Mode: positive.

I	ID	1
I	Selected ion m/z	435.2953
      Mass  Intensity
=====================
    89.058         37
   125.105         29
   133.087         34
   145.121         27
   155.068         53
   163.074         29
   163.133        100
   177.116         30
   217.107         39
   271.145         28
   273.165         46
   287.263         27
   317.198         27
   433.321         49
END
Tentatively Bis[2-(2-butoxyethoxy)ethyl] hexandioate, CCCCOCCOCCOC(=O)CCCCC(=O)OCCOCCOCCCC or a related isomer (C22H42O8, [M+H]+). Some main peaks are unassigned, so the spectrum may be mixed. Eluted at 6.2 min.

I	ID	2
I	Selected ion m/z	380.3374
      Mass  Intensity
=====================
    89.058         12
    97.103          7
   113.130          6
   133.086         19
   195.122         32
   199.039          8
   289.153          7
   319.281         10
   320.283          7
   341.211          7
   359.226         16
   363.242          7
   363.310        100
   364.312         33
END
Likely 3,6,9,12-Tetraoxatetracosan-1-ol, CCCCCCCCCCCCOCCOCCOCCOCCO or a close isomer (C20H42O5, [M+NH4]+). Likely class: Organooxygen compounds. Eluted at 6.6 min.
Ranked candidates for C20H42O5 [M+NH4]+: 3,6,9,12-Tetraoxatetracosan-1-ol, CCCCCCCCCCCCOCCOCCOCCOCCO (0.83) | none of these (0.17)
Assigned peaks: 363.310 C20H43O5+ (NH3 lost) | 320.283 C17H38NO4+ (C3H8O lost) | 195.122 C8H19O5+

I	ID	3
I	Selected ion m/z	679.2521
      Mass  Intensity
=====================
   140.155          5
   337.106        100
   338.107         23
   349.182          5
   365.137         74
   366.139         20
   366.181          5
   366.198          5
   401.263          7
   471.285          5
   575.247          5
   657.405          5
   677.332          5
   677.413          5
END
Ranked ion formulas (unconfirmed): C33H44O13P+ (86% of fragment height). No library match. Eluted at 6.1 min.

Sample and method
Sample origin: Homo sapiens
Mass spectrometer: maXis (Bruker Daltonics maXis series)
Preparation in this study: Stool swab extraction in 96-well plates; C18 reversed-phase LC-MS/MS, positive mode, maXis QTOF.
Material: human stool
Study: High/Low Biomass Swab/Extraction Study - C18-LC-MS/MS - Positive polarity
Tags: HighBiomass, LowBiomass
Repository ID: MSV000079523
